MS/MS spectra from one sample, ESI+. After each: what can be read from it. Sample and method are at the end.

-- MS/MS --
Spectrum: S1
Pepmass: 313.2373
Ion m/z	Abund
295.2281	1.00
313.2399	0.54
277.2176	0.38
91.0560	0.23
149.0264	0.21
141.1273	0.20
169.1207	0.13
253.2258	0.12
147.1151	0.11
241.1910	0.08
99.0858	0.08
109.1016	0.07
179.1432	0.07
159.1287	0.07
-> Ion C18H33O4+, likely [M+H]+ of C18H32O4; structure open. Estimated probability 0.78. tR 0.6 min.
Peak assignments: 109.1016 C8H13+ | 141.1273 C9H17O+ | 179.1432 C12H19O+ | 277.2176 C18H29O2+ | 295.2281 C18H31O3+ | 313.2399 precursor

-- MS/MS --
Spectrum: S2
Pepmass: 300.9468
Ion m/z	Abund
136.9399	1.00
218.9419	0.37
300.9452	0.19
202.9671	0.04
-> Reads as inorganic or metal-containing ion. Estimated probability 0.80. tR 0.4 min.

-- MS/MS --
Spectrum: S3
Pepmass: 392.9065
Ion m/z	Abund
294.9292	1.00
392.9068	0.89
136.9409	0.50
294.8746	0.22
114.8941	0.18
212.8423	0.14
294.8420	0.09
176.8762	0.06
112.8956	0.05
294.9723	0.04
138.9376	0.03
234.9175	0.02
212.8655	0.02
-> Reads as inorganic or metal-containing ion. Estimated probability 0.80. tR 0.4 min.

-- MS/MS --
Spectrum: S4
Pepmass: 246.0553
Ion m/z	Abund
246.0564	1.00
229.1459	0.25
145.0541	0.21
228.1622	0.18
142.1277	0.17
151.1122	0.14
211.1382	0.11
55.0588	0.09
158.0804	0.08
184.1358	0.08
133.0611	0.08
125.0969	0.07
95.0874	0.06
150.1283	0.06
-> By mass alone: 125.0969 C8H13O+. No confident formula. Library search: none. tR 0.5 min.

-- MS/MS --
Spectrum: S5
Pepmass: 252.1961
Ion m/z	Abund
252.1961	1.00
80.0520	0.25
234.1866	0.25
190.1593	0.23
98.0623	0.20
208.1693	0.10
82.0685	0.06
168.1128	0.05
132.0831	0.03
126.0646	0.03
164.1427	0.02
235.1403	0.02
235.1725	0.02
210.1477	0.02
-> The ion is C15H26NO2+. tR 0.6 min.

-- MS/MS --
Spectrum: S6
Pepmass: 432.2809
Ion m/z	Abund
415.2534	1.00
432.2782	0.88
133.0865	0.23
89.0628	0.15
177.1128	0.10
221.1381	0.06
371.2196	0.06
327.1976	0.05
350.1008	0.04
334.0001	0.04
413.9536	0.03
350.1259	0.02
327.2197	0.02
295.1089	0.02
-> Likely Nonaethylene glycol, OCCOCCOCCOCCOCCOCCOCCOCCOCCO (C18H38O10, [M+NH4]+). A better scan would help confirm this. Estimated probability 0.76. tR 0.4 min.
Possible structures for C18H38O10 [M+NH4]+ (probability): 0.76 Nonaethylene glycol, OCCOCCOCCOCCOCCOCCOCCOCCOCCO | 0.24 something else
Peak assignments: 133.0865 C6H13O3+ | 177.1128 C8H17O4+ | 221.1381 C10H21O5+ | 415.2534 C18H39O10+ | 432.2782 precursor

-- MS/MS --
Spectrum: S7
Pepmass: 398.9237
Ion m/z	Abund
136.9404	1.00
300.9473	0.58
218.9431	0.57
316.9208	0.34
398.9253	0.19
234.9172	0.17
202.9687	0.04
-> Reads as inorganic or metal-containing ion. Estimated probability 0.80. tR 0.4 min.

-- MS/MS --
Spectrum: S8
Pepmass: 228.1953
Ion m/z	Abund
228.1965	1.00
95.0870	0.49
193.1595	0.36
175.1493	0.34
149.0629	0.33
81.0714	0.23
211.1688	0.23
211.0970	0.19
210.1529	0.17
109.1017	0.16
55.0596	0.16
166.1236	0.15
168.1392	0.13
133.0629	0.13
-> The ion is C13H26NO2+. tR 0.5 min.

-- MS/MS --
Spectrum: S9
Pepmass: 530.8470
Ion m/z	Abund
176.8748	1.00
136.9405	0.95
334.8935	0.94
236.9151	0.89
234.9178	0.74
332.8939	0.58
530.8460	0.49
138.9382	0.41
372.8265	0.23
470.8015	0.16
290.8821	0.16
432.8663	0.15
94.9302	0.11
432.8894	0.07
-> Reads as inorganic or metal-containing ion. Estimated probability 0.80. tR 0.4 min.

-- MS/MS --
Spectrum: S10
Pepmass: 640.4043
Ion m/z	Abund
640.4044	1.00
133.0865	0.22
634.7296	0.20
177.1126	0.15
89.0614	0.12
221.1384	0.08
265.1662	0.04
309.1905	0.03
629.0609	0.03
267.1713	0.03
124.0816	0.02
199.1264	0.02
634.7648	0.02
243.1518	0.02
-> By mass alone: 133.0865 C6H13O3+. Possible markers: 133.0865 (polyethylene glycol unit). No confident formula. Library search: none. tR 0.3 min.

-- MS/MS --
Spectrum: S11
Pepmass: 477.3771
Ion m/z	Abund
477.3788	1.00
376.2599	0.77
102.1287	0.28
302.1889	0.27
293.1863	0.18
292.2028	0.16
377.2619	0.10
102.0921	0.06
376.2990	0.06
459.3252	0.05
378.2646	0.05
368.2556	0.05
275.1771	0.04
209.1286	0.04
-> By mass alone: 102.1287 C6H16N+, 102.0921 C5H12NO+. No confident formula. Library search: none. tR 0.6 min.

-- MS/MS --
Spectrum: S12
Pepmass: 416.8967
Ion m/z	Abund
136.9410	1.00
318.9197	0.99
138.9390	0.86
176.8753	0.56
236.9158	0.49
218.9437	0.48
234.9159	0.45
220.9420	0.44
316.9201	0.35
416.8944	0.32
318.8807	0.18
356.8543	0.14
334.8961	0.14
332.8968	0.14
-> Reads as inorganic or metal-containing ion. Estimated probability 0.80. tR 0.4 min.

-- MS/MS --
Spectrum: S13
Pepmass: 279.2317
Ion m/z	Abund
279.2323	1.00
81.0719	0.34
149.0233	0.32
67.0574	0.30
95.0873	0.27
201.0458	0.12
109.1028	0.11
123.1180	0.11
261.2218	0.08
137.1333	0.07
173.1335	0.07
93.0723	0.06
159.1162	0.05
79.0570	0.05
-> The ion is C18H31O2+. A better scan would help confirm this. Some main peaks are unassigned, so the spectrum may be mixed. tR 0.7 min.

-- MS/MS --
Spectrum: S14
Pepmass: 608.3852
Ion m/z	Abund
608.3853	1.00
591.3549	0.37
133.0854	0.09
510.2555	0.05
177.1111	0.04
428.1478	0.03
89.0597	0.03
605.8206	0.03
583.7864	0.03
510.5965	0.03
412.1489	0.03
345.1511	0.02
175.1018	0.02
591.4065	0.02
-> Ion formula probably C26H58NO14+. A better scan would help confirm this. tR 0.4 min.

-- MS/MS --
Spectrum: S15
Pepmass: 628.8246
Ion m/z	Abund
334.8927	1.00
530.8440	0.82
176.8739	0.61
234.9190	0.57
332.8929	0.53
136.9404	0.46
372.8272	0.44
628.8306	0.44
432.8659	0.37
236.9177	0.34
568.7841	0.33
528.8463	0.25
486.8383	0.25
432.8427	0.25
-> Reads as inorganic or metal-containing ion. Estimated probability 0.80. tR 0.4 min.

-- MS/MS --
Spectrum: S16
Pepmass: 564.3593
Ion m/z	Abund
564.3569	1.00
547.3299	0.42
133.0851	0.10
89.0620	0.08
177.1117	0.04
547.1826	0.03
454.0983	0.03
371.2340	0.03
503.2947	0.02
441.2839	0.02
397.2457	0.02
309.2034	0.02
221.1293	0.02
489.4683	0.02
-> The ion is C24H54NO13+. A better scan would help confirm this. tR 0.4 min.

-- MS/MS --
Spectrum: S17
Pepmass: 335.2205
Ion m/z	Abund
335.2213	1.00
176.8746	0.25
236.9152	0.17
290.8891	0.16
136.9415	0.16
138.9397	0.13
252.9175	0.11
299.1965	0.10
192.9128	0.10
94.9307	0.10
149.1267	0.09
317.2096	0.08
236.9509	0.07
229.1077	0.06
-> The ion is C20H31O4+. A better scan would help confirm this. tR 0.5 min.

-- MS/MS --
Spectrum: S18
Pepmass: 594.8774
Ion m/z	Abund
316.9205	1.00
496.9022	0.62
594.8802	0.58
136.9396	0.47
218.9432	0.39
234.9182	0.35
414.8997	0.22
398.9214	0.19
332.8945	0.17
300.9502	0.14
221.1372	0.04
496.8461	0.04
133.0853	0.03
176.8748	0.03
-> Reads as inorganic or metal-containing ion. Estimated probability 0.80. tR 0.4 min.

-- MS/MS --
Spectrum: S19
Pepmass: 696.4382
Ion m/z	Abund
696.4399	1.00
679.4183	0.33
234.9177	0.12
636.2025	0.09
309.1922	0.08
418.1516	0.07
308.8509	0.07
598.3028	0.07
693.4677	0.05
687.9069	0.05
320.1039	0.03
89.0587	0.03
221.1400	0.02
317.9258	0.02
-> The ion is C30H66NO16+. A better scan would help confirm this. tR 0.4 min.

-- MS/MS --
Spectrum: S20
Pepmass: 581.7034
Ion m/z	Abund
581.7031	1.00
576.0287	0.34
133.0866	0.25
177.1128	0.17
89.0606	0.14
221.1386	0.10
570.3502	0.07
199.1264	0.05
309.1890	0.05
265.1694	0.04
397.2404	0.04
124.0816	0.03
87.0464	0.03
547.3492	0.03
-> By mass alone: 133.0866 C6H13O3+, 89.0606 C4H9O2+. Possible markers: 133.0866 (polyethylene glycol unit), 89.0606 (polyethylene glycol unit). No confident formula. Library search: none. tR 0.3 min.

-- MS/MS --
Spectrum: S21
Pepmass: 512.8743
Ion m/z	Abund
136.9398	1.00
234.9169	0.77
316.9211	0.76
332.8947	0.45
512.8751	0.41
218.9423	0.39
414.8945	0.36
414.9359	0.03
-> Reads as inorganic or metal-containing ion. Estimated probability 0.80. tR 0.4 min.

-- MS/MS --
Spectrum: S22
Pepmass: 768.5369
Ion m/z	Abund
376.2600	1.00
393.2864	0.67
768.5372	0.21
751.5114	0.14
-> [2M+NH4]+ of C21H33N3O3; best candidate, uncertain: CC(C)(C)C(=O)Nc1cc(NC(=O)C(C)(C)C)cc(NC(=O)C(C)(C)C)c1. Another ion of the same compound would help confirm this. Estimated probability 0.61. tR 0.6 min.
Peak assignments: 376.2600 C21H34N3O3+ | 393.2864 C21H37N4O3+ | 751.5114 C42H67N6O6+ | 768.5372 precursor

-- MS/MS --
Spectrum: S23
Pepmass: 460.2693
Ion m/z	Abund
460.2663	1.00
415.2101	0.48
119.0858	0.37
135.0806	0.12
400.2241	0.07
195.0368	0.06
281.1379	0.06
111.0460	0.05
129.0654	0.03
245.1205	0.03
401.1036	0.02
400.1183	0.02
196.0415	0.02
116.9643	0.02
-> By mass alone: 129.0654 C5H9N2O2+, 119.0858 C9H11+. No confident formula. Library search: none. tR 0.7 min.

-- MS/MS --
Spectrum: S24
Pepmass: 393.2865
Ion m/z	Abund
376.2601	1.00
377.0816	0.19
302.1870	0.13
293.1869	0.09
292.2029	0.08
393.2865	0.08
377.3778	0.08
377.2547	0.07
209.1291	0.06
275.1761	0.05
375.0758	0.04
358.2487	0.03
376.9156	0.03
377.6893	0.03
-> [M+NH4]+ of C21H33N3O3; best candidate, uncertain: CC(C)(C)C(=O)Nc1cc(NC(=O)C(C)(C)C)cc(NC(=O)C(C)(C)C)c1. Class: Benzene and substituted derivatives. Estimated probability 0.63. tR 0.6 min.
Possible structures for C21H33N3O3 [M+NH4]+ (probability): 0.63 CC(C)(C)C(=O)Nc1cc(NC(=O)C(C)(C)C)cc(NC(=O)C(C)(C)C)c1 | 0.05 N-[3,5-bis(2-methylbutanoylamino)phenyl]-2-methylbutanamide, CCC(C)C(=O)Nc1cc(NC(=O)C(C)CC)cc(NC(=O)C(C)CC)c1 | 0.32 something else
Peak assignments: 209.1291 C11H17N2O2+ | 275.1761 C16H23N2O2+ | 292.2029 C16H26N3O2+ | 293.1869 C16H25N2O3+ | 302.1870 C19H26O3+• | 376.2601 C21H34N3O3+ | 377.2547 C20H33N4O3+ | 393.2865 precursor

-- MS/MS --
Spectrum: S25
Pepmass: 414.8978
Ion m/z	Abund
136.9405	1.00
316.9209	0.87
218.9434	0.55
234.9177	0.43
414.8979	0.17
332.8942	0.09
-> Reads as inorganic or metal-containing ion. Estimated probability 0.80. tR 0.4 min.

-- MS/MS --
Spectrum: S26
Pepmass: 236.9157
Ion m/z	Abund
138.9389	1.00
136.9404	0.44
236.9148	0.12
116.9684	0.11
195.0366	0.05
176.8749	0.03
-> Reads as inorganic or metal-containing ion. Estimated probability 0.80. tR 0.4 min.

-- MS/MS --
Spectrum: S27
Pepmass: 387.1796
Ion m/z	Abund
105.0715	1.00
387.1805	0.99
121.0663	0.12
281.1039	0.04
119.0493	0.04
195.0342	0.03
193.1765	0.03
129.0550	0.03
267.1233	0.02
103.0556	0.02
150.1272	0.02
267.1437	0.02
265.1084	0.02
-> The ion is C22H27O6+. A better scan would help confirm this. tR 0.5 min.

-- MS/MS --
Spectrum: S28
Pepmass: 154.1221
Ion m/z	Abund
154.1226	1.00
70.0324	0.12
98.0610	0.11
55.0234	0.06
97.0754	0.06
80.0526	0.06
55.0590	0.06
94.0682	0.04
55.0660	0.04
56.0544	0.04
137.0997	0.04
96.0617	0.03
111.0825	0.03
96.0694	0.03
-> Ion formula probably C9H16NO+. tR 0.5 min.

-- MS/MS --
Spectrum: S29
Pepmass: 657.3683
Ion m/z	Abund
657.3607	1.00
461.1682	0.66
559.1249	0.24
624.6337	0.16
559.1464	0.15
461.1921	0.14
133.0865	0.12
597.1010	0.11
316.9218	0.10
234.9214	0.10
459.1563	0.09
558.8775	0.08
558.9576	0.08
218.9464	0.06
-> The ion is C28H58NaO15+. Another ion of the same compound would help confirm this. tR 0.4 min.

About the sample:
Study organism: Homo sapiens/Rattus norvegicus
Sample metadata: method: QTOF positive mode
Study: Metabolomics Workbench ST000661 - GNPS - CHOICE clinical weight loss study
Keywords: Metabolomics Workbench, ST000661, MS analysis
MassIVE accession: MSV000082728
